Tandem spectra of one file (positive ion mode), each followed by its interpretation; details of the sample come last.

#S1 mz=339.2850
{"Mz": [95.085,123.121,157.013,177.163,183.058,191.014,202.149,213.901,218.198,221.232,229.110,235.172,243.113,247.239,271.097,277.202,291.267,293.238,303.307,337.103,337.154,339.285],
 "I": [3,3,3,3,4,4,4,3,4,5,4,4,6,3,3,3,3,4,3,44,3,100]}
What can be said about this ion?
Ion formula probably C19H40NaO3+. This ion alone may not settle the call. RT 7.8 min.

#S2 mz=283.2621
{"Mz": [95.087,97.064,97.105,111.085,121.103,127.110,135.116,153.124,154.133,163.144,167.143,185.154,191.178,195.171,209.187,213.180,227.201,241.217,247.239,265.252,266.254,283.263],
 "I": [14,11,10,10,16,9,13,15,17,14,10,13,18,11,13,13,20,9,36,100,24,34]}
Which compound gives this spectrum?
Precursor loses H2O to 265.252. Probably FA 18:1, C18H34O2, as [M+H]+. A better scan would help confirm this. RT 7.7 min.

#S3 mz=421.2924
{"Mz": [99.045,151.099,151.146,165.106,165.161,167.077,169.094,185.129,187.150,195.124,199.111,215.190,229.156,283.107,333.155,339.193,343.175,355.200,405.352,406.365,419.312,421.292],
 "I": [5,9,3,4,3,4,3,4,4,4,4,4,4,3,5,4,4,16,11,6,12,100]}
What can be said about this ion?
The ion is C23H42NaO5+. This ion alone may not settle the call. RT 7.8 min.

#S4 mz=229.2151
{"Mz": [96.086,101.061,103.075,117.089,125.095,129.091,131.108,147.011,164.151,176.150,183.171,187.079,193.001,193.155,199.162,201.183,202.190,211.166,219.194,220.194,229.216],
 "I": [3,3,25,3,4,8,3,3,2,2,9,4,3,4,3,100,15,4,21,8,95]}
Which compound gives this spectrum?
Precursor loses C2H4 to 201.183. Tentatively Ethyl dodecanoate, CCCCCCCCCCCC(=O)OCC or a related isomer (C14H28O2, [M+H]+). Class: Fatty Acyls. A better scan would help confirm this. RT 7.7 min.
Structure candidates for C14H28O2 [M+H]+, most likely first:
Ethyl dodecanoate, CCCCCCCCCCCC(=O)OCC, p=0.52
other, p=0.48

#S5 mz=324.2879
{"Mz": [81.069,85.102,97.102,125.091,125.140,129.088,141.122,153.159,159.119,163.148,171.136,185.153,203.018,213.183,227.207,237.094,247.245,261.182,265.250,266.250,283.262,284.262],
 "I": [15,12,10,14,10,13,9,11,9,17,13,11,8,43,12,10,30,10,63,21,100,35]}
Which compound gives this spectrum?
Ion formula probably C20H38NO2+. RT 7.8 min.

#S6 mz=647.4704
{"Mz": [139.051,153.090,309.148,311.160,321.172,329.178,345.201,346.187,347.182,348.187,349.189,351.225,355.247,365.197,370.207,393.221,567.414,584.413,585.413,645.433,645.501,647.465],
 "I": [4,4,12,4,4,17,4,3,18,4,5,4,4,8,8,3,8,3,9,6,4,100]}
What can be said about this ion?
The ion is C33H68NaO10+. This ion alone may not settle the call. RT 7.7 min.

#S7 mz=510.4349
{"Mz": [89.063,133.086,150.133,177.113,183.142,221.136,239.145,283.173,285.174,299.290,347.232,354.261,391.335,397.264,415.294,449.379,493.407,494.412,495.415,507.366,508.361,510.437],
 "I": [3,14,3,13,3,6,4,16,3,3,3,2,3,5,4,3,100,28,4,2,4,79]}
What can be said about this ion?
Precursor loses NH3 to 493.407. Ion formula probably C27H60NO7+. This ion alone may not settle the call. RT 7.7 min.

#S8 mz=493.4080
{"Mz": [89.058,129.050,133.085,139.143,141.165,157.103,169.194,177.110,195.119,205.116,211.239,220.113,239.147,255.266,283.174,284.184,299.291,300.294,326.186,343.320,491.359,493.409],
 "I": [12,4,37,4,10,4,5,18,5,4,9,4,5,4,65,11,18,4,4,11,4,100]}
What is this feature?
Ion formula probably C27H57O7+. A better scan would help confirm this. RT 7.7 min.
Structure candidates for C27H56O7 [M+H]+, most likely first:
CCCCCCCCCCCCCCCOCCOCCOCCOCCOCCOCCO, p=0.13
other, p=0.87

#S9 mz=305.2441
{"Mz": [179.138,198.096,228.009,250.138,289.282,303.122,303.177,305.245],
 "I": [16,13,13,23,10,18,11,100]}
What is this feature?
Ion formula probably C20H33O2+. A better scan would help confirm this. RT 7.8 min.

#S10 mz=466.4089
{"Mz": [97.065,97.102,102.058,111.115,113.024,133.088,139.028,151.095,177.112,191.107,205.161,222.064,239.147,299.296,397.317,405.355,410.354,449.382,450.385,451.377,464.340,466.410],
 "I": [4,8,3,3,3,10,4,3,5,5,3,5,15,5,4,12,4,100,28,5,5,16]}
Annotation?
Precursor loses NH3 to 449.382. Tentatively CCCCCCCCCCCCCCCOCCOCCOCCOCCOCCO or a related isomer (C25H52O6, [M+NH4]+). Class: Organooxygen compounds. RT 7.7 min.
Structure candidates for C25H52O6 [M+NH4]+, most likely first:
CCCCCCCCCCCCCCCOCCOCCOCCOCCOCCO, p=0.54
other, p=0.46

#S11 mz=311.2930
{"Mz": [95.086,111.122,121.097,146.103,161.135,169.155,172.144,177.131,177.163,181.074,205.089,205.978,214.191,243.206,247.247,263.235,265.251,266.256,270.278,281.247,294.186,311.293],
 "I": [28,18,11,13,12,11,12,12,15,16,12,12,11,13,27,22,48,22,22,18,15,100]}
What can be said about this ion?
Precursor loses C2H6O to 265.251. Ion formula probably C20H39O2+. RT 7.7 min.

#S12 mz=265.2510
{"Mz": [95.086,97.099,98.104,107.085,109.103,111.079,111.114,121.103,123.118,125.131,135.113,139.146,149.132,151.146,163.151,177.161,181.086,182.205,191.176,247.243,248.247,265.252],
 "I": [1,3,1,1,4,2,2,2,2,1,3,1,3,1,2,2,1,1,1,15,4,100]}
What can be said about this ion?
The ion is C18H33O+. A better scan would help confirm this. RT 7.8 min.

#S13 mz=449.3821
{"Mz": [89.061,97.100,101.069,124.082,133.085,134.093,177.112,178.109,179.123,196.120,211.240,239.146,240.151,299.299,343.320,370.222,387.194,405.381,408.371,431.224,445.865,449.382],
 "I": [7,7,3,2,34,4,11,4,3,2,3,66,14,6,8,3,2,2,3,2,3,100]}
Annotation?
The ion is C25H53O6+. A better scan would help confirm this. RT 7.7 min.

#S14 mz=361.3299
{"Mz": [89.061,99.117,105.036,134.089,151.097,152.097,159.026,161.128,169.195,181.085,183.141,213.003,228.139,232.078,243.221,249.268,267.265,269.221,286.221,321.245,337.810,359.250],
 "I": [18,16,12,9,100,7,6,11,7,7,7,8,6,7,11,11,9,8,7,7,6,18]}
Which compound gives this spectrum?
Tentatively 2-[2-(2-pentadecoxyethoxy)ethoxy]ethanol, CCCCCCCCCCCCCCCOCCOCCOCCO or a related isomer (C21H44O4, [M+H]+). RT 7.8 min.
Structure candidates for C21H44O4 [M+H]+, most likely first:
2-[2-(2-pentadecoxyethoxy)ethoxy]ethanol, CCCCCCCCCCCCCCCOCCOCCOCCO, p=0.69
other, p=0.31

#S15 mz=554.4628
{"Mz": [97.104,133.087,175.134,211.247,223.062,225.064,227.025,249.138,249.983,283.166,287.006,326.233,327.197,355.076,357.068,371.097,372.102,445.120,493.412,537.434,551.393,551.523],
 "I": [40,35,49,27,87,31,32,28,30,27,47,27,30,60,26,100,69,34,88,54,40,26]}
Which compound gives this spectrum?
Precursor loses NH3 to 537.434. Ion formula probably C29H64NO8+. A better scan would help confirm this. Much of the strong signal is not assigned to this ion. RT 7.7 min.

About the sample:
Organism: Homo sapiens
Acquired on: maXis
Preparation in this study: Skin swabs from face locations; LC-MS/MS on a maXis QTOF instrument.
Treatment: Colgate facial cleanser
Time: day 14, 88 hours after use
Material: facial skin swab
Study: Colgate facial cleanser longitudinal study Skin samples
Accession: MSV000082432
